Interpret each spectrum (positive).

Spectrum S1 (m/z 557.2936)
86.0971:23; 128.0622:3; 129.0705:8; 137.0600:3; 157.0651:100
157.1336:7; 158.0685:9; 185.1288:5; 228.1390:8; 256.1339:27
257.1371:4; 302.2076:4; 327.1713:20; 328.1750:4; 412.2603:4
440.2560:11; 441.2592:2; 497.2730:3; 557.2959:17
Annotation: Small ions: 157.0651 C11H9O+, 129.0705 C10H9+, 86.0971 C5H12N+. Possible markers: 86.0971 (leucine or isoleucine immonium). Retention 16.2 min.

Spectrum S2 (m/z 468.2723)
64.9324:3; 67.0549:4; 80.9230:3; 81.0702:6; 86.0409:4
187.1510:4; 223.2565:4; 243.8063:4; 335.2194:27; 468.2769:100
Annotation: Small ions: 81.0702 C6H9+, 67.0549 C5H7+. Retention 16.3 min.

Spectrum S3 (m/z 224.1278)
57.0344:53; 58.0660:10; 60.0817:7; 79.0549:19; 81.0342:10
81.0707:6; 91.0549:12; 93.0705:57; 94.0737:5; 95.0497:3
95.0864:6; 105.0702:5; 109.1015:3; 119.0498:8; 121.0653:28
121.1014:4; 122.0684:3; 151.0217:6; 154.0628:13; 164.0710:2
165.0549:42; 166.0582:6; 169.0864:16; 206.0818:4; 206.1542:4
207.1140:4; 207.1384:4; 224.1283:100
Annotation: The ion is C12H18NO3+. This scan alone may not settle the call. Retention 16.3 min.
Assigned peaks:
  224.1283 C12H18NO3+ precursor
  169.0864 C9H13O3+ (loss of C3H5N)
  165.0549 C9H9O3+ (loss of C3H9N)
  154.0628 C8H10O3+•
  121.1014 C9H13+
  121.0653 C8H9O+
  119.0498 C8H7O+
  109.1015 C8H13+
  105.0702 C8H9+
  95.0864 C7H11+
  95.0497 C6H7O+
  93.0705 C7H9+
  91.0549 C7H7+
  81.0707 C6H9+
  81.0342 C5H5O+
  79.0549 C6H7+
  57.0344 C3H5O+

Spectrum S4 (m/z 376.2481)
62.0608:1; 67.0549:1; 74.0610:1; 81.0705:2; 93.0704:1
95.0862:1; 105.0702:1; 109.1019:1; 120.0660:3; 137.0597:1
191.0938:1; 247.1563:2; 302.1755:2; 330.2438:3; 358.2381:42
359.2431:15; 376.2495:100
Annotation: The ion is C22H34NO4+. Retention 16.3 min.

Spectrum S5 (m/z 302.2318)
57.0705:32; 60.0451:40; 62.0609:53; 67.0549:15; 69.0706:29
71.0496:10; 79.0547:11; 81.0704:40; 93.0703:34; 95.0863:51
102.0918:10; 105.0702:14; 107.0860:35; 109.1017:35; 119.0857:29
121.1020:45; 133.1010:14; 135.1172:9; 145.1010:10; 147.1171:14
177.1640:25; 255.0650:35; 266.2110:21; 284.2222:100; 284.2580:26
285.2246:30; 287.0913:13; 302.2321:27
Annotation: Mass differences fit H2O to 284.2222, 2 H2O to 266.2110. Small ions: 109.1017 C8H13+, 102.0918 C5H12NO+, 95.0863 C7H11+, 93.0703 C7H9+, 81.0704 C6H9+, 79.0547 C6H7+, 71.0496 C4H7O+, 69.0706 C5H9+, 67.0549 C5H7+, 57.0705 C4H9+. Retention 16.3 min.

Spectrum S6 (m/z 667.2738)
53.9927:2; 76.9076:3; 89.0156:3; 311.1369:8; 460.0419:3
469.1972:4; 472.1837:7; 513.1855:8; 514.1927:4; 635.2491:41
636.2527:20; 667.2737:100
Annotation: C35H40N4NaO8+; most likely C35H40N4O8 as [M+Na]+. No structure assigned. Class: Tetrapyrroles and derivatives. Retention 16.3 min.
Chance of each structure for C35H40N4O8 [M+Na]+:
  0.30 C=CC1=C(C)C(Cc2[nH]c(C3c4[nH]c(Cc5[nH]c(C=O)c(C)c5CCO)c(C)c4C(=O)C3C(=O)OC)c(CCC(=O)O)c2C)NC1=O
  0.70 something else
Assigned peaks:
  667.2737 C35H40N4NaO8+ precursor
  635.2491 C34H36N4NaO7+ (loss of CH4O)
  472.1837 C22H29N2NaO8+•
  469.1972 C23H30N2NaO7+
  311.1369 C13H19N4O5+

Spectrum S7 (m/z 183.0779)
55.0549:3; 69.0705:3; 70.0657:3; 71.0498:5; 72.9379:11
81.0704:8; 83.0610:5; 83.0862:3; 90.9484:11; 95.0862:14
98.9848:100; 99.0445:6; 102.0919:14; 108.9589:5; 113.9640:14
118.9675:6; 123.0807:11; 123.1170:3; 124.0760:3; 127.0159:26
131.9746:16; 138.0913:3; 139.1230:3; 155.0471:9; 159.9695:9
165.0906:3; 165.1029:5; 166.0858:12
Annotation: [M+H]+ of C6H15O4P; a weak lead is Triethyl phosphate, CCOP(=O)(OCC)OCC or something close to it. Retention 16.3 min.
Chance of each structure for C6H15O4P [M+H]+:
  0.17 Triethyl phosphate, CCOP(=O)(OCC)OCC
  0.83 something else
Assigned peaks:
  155.0471 C4H12O4P+ (loss of C2H4)
  127.0159 C2H8O4P+ (loss of C4H8)
  98.9848 H4O4P+ (loss of C6H12)
  81.0704 C6H9+
  71.0498 C4H7O+

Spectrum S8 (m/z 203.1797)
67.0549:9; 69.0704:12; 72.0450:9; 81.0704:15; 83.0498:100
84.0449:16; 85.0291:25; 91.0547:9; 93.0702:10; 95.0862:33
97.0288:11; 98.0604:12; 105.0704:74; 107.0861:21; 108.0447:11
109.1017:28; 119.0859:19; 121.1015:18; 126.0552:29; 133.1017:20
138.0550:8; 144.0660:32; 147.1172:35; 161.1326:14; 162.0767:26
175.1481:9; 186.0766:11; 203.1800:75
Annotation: The ion is C15H23+. Retention 16.3 min.
Assigned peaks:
  203.1800 C15H23+ precursor
  175.1481 C13H19+ (loss of C2H4)
  161.1326 C12H17+ (loss of C3H6)
  147.1172 C11H15+ (loss of C4H8)
  133.1017 C10H13+ (loss of C5H10)
  121.1015 C9H13+ (loss of C6H10)
  119.0859 C9H11+ (loss of C6H12)
  109.1017 C8H13+ (loss of C7H10)
  107.0861 C8H11+ (loss of C7H12)
  105.0704 C8H9+ (loss of C7H14)
  95.0862 C7H11+
  93.0702 C7H9+
  91.0547 C7H7+
  81.0704 C6H9+
  69.0704 C5H9+
  67.0549 C5H7+

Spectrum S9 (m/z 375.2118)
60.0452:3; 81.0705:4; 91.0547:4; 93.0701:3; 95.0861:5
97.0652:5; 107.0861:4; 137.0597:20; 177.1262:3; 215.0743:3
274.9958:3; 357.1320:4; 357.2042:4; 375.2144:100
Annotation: Small ions: 107.0861 C8H11+, 97.0652 C6H9O+, 95.0861 C7H11+, 93.0701 C7H9+, 91.0547 C7H7+, 81.0705 C6H9+. Possible markers: 91.0547 (benzyl or tropylium). Retention 16.4 min.

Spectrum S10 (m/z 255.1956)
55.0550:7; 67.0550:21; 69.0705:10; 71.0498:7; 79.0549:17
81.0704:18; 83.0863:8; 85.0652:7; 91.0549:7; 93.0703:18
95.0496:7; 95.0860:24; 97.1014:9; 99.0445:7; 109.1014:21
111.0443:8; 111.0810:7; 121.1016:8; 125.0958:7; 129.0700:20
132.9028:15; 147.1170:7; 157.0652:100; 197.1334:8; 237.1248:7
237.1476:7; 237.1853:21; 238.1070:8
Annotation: The ion is C15H27O3+. Retention 16.4 min.
Assigned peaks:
  237.1853 C15H25O2+ (loss of H2O)
  129.0700 C10H9+
  125.0958 C8H13O+
  121.1016 C9H13+
  111.0810 C7H11O+
  111.0443 C6H7O2+
  109.1014 C8H13+
  99.0445 C5H7O2+
  97.1014 C7H13+
  95.0860 C7H11+
  95.0496 C6H7O+
  93.0703 C7H9+
  91.0549 C7H7+
  85.0652 C5H9O+
  83.0863 C6H11+
  81.0704 C6H9+
  79.0549 C6H7+
  71.0498 C4H7O+
  69.0705 C5H9+
  67.0550 C5H7+
  55.0550 C4H7+

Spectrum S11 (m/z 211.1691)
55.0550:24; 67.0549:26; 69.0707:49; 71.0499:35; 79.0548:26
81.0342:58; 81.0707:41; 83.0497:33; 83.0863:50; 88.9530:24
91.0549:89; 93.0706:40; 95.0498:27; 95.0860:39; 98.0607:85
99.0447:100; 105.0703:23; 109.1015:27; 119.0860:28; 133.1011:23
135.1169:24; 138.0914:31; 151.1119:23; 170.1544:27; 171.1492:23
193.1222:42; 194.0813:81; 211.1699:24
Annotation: Small ions: 170.1544 C10H20NO+, 151.1119 C10H15O+, 109.1015 C8H13+, 99.0447 C5H7O2+, 95.0860 C7H11+, 95.0498 C6H7O+, 93.0706 C7H9+, 83.0863 C6H11+, 83.0497 C5H7O+, 81.0342 C5H5O+, 79.0548 C6H7+, 67.0549 C5H7+. Retention 16.4 min.

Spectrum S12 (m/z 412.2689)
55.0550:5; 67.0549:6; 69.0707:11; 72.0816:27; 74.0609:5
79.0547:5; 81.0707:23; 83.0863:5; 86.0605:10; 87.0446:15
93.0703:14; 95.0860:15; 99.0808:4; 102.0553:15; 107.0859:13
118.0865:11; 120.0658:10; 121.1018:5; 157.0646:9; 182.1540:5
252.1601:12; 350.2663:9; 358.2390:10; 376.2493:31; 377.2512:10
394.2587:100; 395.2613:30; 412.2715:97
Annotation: Tentative composition C22H38NO6+. Another ion of the same compound would help confirm this. Retention 16.4 min.
Assigned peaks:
  412.2715 C22H38NO6+ precursor
  376.2493 C22H34NO4+ (loss of 2 H2O)
  358.2390 C22H32NO3+ (loss of 3 H2O)
  252.1601 C14H22NO3+
  182.1540 C11H20NO+
  157.0646 C11H9O+
  121.1018 C9H13+
  120.0658 C4H10NO3+
  118.0865 C5H12NO2+
  107.0859 C8H11+
  102.0553 C4H8NO2+
  99.0808 C6H11O+
  95.0860 C7H11+
  93.0703 C7H9+
  87.0446 C4H7O2+
  86.0605 C4H8NO+
  83.0863 C6H11+
  81.0707 C6H9+
  79.0547 C6H7+
  74.0609 C3H8NO+
  72.0816 C4H10N+
  69.0707 C5H9+
  67.0549 C5H7+
  55.0550 C4H7+

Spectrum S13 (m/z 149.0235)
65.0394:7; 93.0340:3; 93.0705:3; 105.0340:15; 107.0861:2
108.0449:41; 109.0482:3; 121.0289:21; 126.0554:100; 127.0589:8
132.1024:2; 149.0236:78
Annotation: Tentative composition C8H5O3+. This spectrum alone may not be enough to confirm it. Retention 16.5 min.

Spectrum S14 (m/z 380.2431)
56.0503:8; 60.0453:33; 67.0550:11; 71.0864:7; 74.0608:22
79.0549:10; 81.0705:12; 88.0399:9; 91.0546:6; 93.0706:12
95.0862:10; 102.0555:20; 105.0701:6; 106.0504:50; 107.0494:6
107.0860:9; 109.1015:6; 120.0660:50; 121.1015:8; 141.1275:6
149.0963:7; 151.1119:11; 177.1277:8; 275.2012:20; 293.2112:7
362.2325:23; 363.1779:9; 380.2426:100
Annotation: C21H34NO5+; most likely C21H33NO5 as [M+H]+. No structure assigned. Retention 16.6 min.
Assigned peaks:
  380.2426 C21H34NO5+ precursor
  275.2012 C18H27O2+
  177.1277 C12H17O+
  151.1119 C10H15O+
  149.0963 C10H13O+
  141.1275 C9H17O+
  121.1015 C9H13+
  120.0660 C4H10NO3+
  109.1015 C8H13+
  107.0860 C8H11+
  107.0494 C7H7O+
  106.0504 C3H8NO3+
  105.0701 C8H9+
  102.0555 C4H8NO2+
  95.0862 C7H11+
  93.0706 C7H9+
  91.0546 C7H7+
  88.0399 C3H6NO2+
  81.0705 C6H9+
  79.0549 C6H7+
  74.0608 C3H8NO+
  71.0864 C5H11+
  67.0550 C5H7+
  60.0453 C2H6NO+
  56.0503 C3H6N+

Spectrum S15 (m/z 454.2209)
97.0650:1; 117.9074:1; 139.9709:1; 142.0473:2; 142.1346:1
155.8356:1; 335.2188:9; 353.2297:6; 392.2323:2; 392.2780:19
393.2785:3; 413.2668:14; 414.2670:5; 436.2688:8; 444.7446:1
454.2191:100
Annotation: Small ions: 142.1346 C7H16N3+, 97.0650 C6H9O+. Retention 16.6 min.

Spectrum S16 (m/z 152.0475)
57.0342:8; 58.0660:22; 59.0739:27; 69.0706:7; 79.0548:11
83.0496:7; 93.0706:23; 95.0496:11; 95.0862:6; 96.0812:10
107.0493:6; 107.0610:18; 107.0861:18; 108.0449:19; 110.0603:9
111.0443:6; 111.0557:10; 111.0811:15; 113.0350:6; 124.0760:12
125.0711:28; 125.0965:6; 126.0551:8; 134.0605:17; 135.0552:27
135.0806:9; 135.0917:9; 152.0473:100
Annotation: Small ions: 111.0443 C6H7O2+, 108.0449 C6H6NO+, 107.0493 C7H7O+, 95.0496 C6H7O+, 83.0496 C5H7O+, 79.0548 C6H7+, 69.0706 C5H9+, 57.0342 C3H5O+. Retention 16.7 min.

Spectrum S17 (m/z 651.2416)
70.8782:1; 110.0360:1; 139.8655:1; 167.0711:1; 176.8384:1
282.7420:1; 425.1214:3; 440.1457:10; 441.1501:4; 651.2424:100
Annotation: Tentative composition C33H40NaO12+. Class: Furanoid lignans. Retention 16.7 min.
Assigned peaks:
  651.2424 C33H40NaO12+ precursor
  440.1457 C22H25NaO8+•
  425.1214 C21H22NaO8+
  167.0711 C9H11O3+

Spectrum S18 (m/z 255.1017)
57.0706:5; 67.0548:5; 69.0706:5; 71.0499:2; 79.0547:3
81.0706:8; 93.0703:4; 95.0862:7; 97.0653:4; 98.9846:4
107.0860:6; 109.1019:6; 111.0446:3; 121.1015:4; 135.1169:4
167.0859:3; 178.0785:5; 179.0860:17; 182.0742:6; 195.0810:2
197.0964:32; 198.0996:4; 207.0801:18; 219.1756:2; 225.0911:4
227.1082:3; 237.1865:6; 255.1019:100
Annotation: C16H15O3+; most likely C16H14O3 as [M+H]+. No structure assigned. Retention 16.7 min.
Assigned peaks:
  255.1019 C16H15O3+ precursor
  227.1082 C15H15O2+ (loss of CO)
  225.0911 C15H13O2+ (loss of CH2O)
  197.0964 C14H13O+ (loss of C2H2O2)
  195.0810 C14H11O+ (loss of C2H4O2)
  182.0742 C13H10O+•
  179.0860 C14H11+ (loss of C2H4O3)
  178.0785 C14H10+•
  167.0859 C13H11+ (loss of C3H4O3)
  111.0446 C6H7O2+
  107.0860 C8H11+
  97.0653 C6H9O+
  93.0703 C7H9+
  81.0706 C6H9+
  79.0547 C6H7+
  71.0499 C4H7O+
  69.0706 C5H9+
  67.0548 C5H7+
  57.0706 C4H9+

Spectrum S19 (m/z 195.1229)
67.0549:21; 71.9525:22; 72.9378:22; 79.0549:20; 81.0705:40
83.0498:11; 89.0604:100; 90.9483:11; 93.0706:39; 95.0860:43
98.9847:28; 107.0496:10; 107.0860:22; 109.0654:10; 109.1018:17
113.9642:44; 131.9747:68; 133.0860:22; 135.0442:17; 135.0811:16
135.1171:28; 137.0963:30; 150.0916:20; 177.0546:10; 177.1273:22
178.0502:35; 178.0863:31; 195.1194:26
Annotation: Tentative composition C8H19O5+. Retention 16.7 min.

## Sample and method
Species: Cyrtopodium glutiniferum
MS platform: Q Exactive Plus
Preparation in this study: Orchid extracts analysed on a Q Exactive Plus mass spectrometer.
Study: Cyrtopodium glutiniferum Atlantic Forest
